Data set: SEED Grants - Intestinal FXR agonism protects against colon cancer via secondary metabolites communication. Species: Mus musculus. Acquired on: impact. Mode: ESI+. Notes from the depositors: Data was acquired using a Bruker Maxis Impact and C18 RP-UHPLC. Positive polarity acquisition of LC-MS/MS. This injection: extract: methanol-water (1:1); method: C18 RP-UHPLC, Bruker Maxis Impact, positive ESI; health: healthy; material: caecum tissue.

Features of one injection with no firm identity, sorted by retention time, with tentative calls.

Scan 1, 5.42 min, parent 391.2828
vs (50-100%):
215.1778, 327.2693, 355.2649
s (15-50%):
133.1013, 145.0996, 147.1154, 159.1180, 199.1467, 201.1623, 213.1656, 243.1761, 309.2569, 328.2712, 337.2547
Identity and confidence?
Ion formula C24H39O4+; adduct and structure open. A better scan would help confirm this.

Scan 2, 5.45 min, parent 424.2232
vs (50-100%):
231.1492 [C14H19N2O+]
s (15-50%):
120.0792, 175.0876, 186.1256, 232.1503
m (4-15%):
125.0630, 148.0775, 175.1098, 193.1232 [C12H17O2+], 202.1093, 222.1245 [C11H16N3O2+], 277.1493, 331.1841, 333.1879
Which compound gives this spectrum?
Ion C24H30N3O4+, likely [M+H]+ of C24H29N3O4; structure open. A better scan would help confirm this.

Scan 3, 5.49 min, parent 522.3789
vs (50-100%):
337.2523, 468.3444
s (15-50%):
132.1017 [C6H14NO2+], 199.1472 [C15H19+], 209.1324 [C16H17+], 213.1630 [C16H21+], 214.1442 [C11H20NO3+], 227.1412, 319.2402, 469.3520 [C27H49O6+ (C3H3N lost)]
m (4-15%):
93.0723, 133.1021, 227.1767, 409.1574
Best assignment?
Ion formula C30H52NO6+; adduct and structure open. Likely class: Steroids and steroid derivatives.

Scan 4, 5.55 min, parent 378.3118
vs (50-100%):
305.2953 [C20H37N2+ (C2H3NO2 lost)]
s (15-50%):
332.3063 [C21H38N3+ (CH2O2 lost)], 334.3198 [C21H40N3+ (CO2 lost)], 378.3078 [precursor]
m (4-15%):
130.0728, 240.2704, 306.2991, 317.2888, 332.2637, 333.2912 [C21H37N2O+ (CH3NO lost)], 333.3302, 335.3190, 341.2437, 343.2745 [C22H35N2O+ (H2O + NH3 lost)]
Which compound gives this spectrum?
Ion C22H40N3O2+, likely [M+H]+ of C22H39N3O2; structure open. Likely class: Carboxylic acids and derivatives. A better scan would help confirm this.
Possible structures for C22H39N3O2 [M+H]+ (probability): CCCCCCCCCCCCCCCC1NC(C(=O)O)Cc2[nH]cnc21 (in silico) (0.16); none of these (0.84)

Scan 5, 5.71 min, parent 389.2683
vs (50-100%):
147.1156, 213.1630 [C16H21+], 325.2510 [C23H33O+ (CH2O2 + H2O lost)]
s (15-50%):
145.1009 [C11H13+], 157.0999, 159.1162 [C12H15+], 161.1311, 197.1330 [C15H17+], 199.1480 [C15H19+], 211.1451, 265.1940, 307.2421 [C23H31+ (CH6O4 lost)], 326.2538, 353.2455 [C24H33O2+ (2 H2O lost)]
Identity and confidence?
[M+H]+ of C24H36O4; best candidate, uncertain: 3,12-Diketocholanic acid, CC(CCC(=O)O)C1CCC2C3CCC4CC(=O)CCC4(C)C3CC(=O)C12C. Likely class: Steroids and steroid derivatives.
Possible structures for C24H36O4 [M+H]+ (probability): 3,12-Diketocholanic acid, CC(CCC(=O)O)C1CCC2C3CCC4CC(=O)CCC4(C)C3CC(=O)C12C (0.67); 7,12-Dioxo-5beta-cholan-24-oic acid, CC(CCC(=O)O)C1CCC2C3C(=O)CC4CCCCC4(C)C3CC(=O)C12C (0.03); none of these (0.30)

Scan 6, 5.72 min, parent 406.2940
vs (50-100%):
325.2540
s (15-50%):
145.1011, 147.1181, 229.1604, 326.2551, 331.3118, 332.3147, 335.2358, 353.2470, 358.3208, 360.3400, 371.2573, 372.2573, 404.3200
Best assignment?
Ion C24H40NO4+, likely [M+NH4]+ of C24H36O4; structure open.

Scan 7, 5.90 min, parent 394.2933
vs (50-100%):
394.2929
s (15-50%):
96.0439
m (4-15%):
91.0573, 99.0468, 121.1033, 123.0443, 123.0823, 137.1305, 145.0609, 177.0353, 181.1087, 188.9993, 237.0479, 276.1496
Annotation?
Best ion formula, uncertain: C23H40NO4+. A better scan would help confirm this.

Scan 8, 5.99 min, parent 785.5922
vs (50-100%):
357.2770 [C24H37O2+]
s (15-50%):
337.2552, 358.2767
m (4-15%):
86.0979, 110.0755, 149.1307, 189.1635 [C14H21+], 199.1418, 229.1906, 263.1019, 355.2622 [C24H35O2+], 375.2936, 463.2051, 761.6948
What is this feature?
Best ion formula, uncertain: C48H81O8+.

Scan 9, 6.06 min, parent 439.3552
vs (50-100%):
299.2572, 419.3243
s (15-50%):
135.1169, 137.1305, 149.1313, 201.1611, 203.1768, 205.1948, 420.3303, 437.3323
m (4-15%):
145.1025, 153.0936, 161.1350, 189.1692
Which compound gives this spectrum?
Best ion formula, uncertain: C30H47O2+. Some main peaks are unassigned, so the spectrum may be mixed.

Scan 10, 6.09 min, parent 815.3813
vs (50-100%):
815.3831 [precursor]
s (15-50%):
359.0212 [C11H12NaO12+], 377.0318 [C11H14NaO13+]
m (4-15%):
200.9986, 203.1793 [C15H23+], 206.2010, 315.0309 [C10H12NaO10+], 316.0410, 378.0379, 439.3525 [C28H48NaO2+], 695.3743
w (0-4%):
257.0229, 440.3532, 696.3776
Identity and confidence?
Ion C41H60NaO15+, likely [M+Na]+ of C41H60O15; structure open. Likely class: Prenol lipids.
Possible structures for C41H60O15 [M+Na]+ (probability): Betavulgaroside II, CC1(C)CCC2(C(=O)O)CCC3(C)C(=CCC4C5(C)CCC(OC6OC(C(=O)O)C7OC(O)(C(=O)O)C(OCC(=O)O)OC7C6O)C(C)(C)C5CCC43C)C2C1 (0.34); CC1(C)CCC2(C(=O)O)CCC3(C)C(=CCC4C5(C)CCC(OC6OC(C(=O)O)C(O)C(OC(OCC(=O)O)C(=O)C(=O)O)C6O)C(C)(C)C5CCC43C)C2C1 (in silico) (0.03); none of these (0.63)

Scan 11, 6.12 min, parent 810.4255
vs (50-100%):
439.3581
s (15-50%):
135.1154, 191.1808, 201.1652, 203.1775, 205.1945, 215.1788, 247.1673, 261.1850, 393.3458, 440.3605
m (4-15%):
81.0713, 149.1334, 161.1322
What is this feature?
Best ion formula, uncertain: C41H64NO15+. A better scan would help confirm this.

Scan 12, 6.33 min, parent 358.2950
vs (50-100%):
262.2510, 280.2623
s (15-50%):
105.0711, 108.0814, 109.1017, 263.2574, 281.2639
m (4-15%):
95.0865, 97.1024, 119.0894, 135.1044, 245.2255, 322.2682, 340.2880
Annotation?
Ion formula C20H40NO4+; adduct and structure open. A better scan would help confirm this.

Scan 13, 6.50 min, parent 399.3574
vs (50-100%):
296.2939 [C19H38NO+]
s (15-50%):
297.2963
w (0-4%):
151.9804, 157.9862, 165.1671, 221.2244, 239.2423, 292.2633, 297.1639, 297.2515, 338.2658, 348.9899, 355.1884, 383.2741
Best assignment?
[M+H]+ of C23H46N2O3; probably pendecamaine, CCCCCCCCCCCCCCCC(=O)NCCC[N+](C)(C)CC(=O)[O-] or a near isomer. A better scan would help confirm this.
Possible structures for C23H46N2O3 [M+H]+ (probability): pendecamaine, CCCCCCCCCCCCCCCC(=O)NCCC[N+](C)(C)CC(=O)[O-] (0.76); none of these (0.24)

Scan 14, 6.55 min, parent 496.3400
vs (50-100%):
184.0730 [C5H15NO4P+]
m (4-15%):
104.1091, 124.9986, 496.3412 [precursor]
w (0-4%):
86.0994, 109.1068, 126.0140, 184.1306, 185.0786, 258.1147, 313.2762, 419.2444, 478.3232, 479.3230
What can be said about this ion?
Ion formula C24H51NO7P+; adduct and structure open. Likely class: Glycerophospholipids. A better scan would help confirm this.

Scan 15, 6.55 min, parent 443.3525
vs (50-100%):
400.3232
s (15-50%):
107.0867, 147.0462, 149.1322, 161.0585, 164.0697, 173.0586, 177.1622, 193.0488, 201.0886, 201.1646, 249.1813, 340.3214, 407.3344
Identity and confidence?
Best ion formula, uncertain: C29H47O3+. Some main peaks are unassigned, so the spectrum may be mixed.

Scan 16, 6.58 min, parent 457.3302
vs (50-100%):
149.0954 [C10H13O+], 149.1318 [C11H17+], 177.1638 [C13H21+], 185.1311, 189.1626 [C14H21+], 231.1356
s (15-50%):
133.1002 [C10H13+], 147.1173 [C11H15+], 161.1302, 175.1494, 187.1463, 199.1478 [C15H19+], 233.1544 [C15H21O2+], 411.3201
Identity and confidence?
Ion C29H45O4+, likely [M+H]+ of C29H44O4; structure open.
Possible structures for C29H44O4 [M+H]+ (probability): 30-Norhederagenin, C=C1CCC2(C(=O)O)CCC3(C)C(=CCC4C5(C)CCC(O)C(C)(CO)C5CCC43C)C2C1 (0.11); CC(C)=CCCC1=C2C(CC3(C)C2CC(O)C2C4(C)CCC(O)C(C)C4CCC23C)OC1=O (0.04); none of these (0.85)

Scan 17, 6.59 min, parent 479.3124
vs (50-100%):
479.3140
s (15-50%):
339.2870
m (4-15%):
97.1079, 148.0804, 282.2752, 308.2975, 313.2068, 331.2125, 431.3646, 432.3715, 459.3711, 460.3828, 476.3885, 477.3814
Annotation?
Best ion formula, uncertain: C29H44NaO4+. A better scan would help confirm this.

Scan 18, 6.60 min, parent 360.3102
vs (50-100%):
264.2674 [C18H34N+ (C2H8O4 lost)], 282.2784 [C18H36NO+ (C2H6O3 lost)]
s (15-50%):
254.2833 [C17H36N+], 265.2684, 283.2825
m (4-15%):
252.2681 [C17H34N+], 270.2781 [C17H36NO+ (C3H6O3 lost)], 300.2896 [C18H38NO2+ (C2H4O2 lost)], 324.2893 [C20H38NO2+ (2 H2O lost)], 342.3011 [C20H40NO3+ (H2O lost)]
w (0-4%):
93.0712, 95.0860, 253.2714, 306.2824
What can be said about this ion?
Tentatively the lipid Cer 20:0;O3 (C20H41NO4, [M+H]+).

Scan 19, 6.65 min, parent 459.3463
vs (50-100%):
177.1634 [C13H21+], 187.1483 [C14H19+], 201.1617, 233.1529 [C15H21O2+]
s (15-50%):
119.0849 [C9H11+], 145.1013 [C11H13+], 147.1158 [C11H15+], 149.1326 [C11H17+], 159.1148, 173.1333 [C13H17+], 175.1485 [C13H19+], 189.1637 [C14H21+], 203.1790 [C15H23+], 247.1677 [C16H23O2+]
What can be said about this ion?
Ion C29H47O4+, likely [M+H]+ of C29H46O4; structure open.

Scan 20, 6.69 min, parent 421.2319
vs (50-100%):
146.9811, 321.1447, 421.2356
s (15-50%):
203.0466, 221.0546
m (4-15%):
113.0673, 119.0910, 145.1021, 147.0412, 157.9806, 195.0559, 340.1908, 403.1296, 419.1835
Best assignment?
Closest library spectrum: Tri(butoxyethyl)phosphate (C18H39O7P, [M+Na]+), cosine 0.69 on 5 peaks; too weak to name it. No formula scored well. By mass alone: 145.1021 C11H13+.

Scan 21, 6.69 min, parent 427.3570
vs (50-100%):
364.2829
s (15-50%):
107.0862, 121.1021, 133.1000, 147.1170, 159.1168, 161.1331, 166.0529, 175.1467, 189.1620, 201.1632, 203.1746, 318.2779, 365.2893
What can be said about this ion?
Best ion formula, uncertain: C29H47O2+. A better scan would help confirm this.

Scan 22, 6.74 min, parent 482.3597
vs (50-100%):
104.1085, 184.0733 [C5H15NO4P+]
s (15-50%):
124.9999 [C2H6O4P+], 482.3599 [precursor]
m (4-15%):
86.0995, 166.0637, 181.0244, 185.0751, 313.2715, 480.3441
w (0-4%):
98.9870, 105.1165, 240.1015, 314.2755
What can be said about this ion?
Probably LPC O-16:0, C24H52NO6P, as [M+H]+. A better scan would help confirm this.

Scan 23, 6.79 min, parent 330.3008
vs (50-100%):
252.2688 [C17H34N+ (C2H6O3 lost)]
s (15-50%):
95.0859 [C7H11+], 149.0599, 226.2575, 240.2677 [C16H34N+ (C3H6O3 lost)], 253.2710, 270.2790 [C17H36NO+ (C2H4O2 lost)], 312.2865
m (4-15%):
109.1058, 136.0742, 175.1539, 210.1254, 241.2750, 294.2849
Which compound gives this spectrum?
Ion formula C19H40NO3+; adduct and structure open. A better scan would help confirm this.

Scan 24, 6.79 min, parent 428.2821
vs (50-100%):
364.2823 [C22H38NO3+ (CH4OS lost)]
s (15-50%):
149.0253, 166.0535 [C5H12NO3S+], 318.2794 [C21H36NO+], 365.2861
m (4-15%):
93.0704 [C7H9+], 173.1329 [C13H17+], 175.1465, 189.1632 [C14H21+], 199.1499, 251.9145, 342.2264 [C22H32NS+ (CH10O4 lost)], 355.2090, 383.2592 [C22H39O3S+ (CH3NO lost)]
What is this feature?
Best ion formula, uncertain: C23H42NO4S+.

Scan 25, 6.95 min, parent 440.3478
vs (50-100%):
159.0760 [C6H11N2O3+]
s (15-50%):
109.1026, 113.0727, 136.0753 [C8H10NO+], 265.2524 [C18H33O+]
m (4-15%):
95.0861 [C7H11+], 114.0563, 115.0860 [C5H11N2O+], 121.1028, 149.1342, 160.0790, 203.1789 [C15H23+], 247.2412 [C18H31+], 423.3255
Annotation?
Ion C24H46N3O4+, likely [M+H]+ of C24H45N3O4; structure open. A better scan would help confirm this.

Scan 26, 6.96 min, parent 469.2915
vs (50-100%):
155.0103 [C3H8O5P+]
s (15-50%):
98.9854, 467.3487
m (4-15%):
229.0462 [C6H14O7P+]
w (0-4%):
98.1078, 119.0893, 121.1057, 135.1183, 145.0999, 173.0205, 197.1324, 202.1590, 245.1902, 285.2266
What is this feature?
Ion C22H46O8P+, likely [M+H]+ of C22H45O8P; structure open. A better scan would help confirm this.

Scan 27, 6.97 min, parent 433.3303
vs (50-100%):
255.2101 [C19H27+], 273.2223 [C19H29O+]
s (15-50%):
256.2167, 415.3160
m (4-15%):
113.0594 [C6H9O2+], 133.1022, 147.1164 [C11H15+], 161.1324 [C12H17+], 175.1515, 255.2610, 274.2202
w (0-4%):
119.0840, 123.1175, 163.1429
What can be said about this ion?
Ion formula C27H45O4+; adduct and structure open. A better scan would help confirm this.
Possible structures for C27H44O4 [M+H]+ (probability): Barbourgenin, CC1C2C(CC3C4CCC5CC(O)CCC5(C)C4CCC32C)OC12CCC(CO)CO2 (0.07); CC1COC2(OC3CC4C5CCC6CC(O)CCC6(C)C5CCC4(C)C3C2C)C(O)C1 (0.05); CC1COC(C2(O)OC3CC4C5CCC6CC(O)CCC6(C)C5CCC4(C)C3C2C)C1 (0.04); none of these (0.84)

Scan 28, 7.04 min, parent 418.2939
vs (50-100%):
136.0762 [C8H10NO+], 165.0529
s (15-50%):
123.0476, 147.0448 [C9H7O2+], 182.0809 [C9H12NO3+]
m (4-15%):
119.0495 [C8H7O+], 120.0560, 135.1179, 137.0780, 166.0536, 183.0800 [C13H11O+], 207.0668, 255.1806, 376.2083
What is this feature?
Probably FA 16:1 amide of tyrosine, C25H39NO4, as [M+H]+. A better scan would help confirm this.

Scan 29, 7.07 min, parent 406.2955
vs (50-100%):
136.0760 [C8H10NO+], 165.0552 [C9H9O3+]
s (15-50%):
119.0507, 123.0445 [C7H7O2+], 147.0424, 182.0826
m (4-15%):
91.0568, 137.0785, 161.1294, 166.0570, 231.2126, 358.2307, 358.3078, 359.3067
Best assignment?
[M+H]+ of C24H39NO4; a weak lead is Tyr-C15:0, CCCCCCCCCCCCCCC(=O)NC(Cc1ccc(O)cc1)C(=O)O or something close to it. A better scan would help confirm this.
Possible structures for C24H39NO4 [M+H]+ (probability): Tyr-C15:0, CCCCCCCCCCCCCCC(=O)NC(Cc1ccc(O)cc1)C(=O)O (0.30); methyl 3-(4-hydroxyphenyl)-2-(tetradecanoylamino)propanoate, CCCCCCCCCCCCCC(=O)NC(Cc1ccc(O)cc1)C(=O)OC (0.04); none of these (0.66)
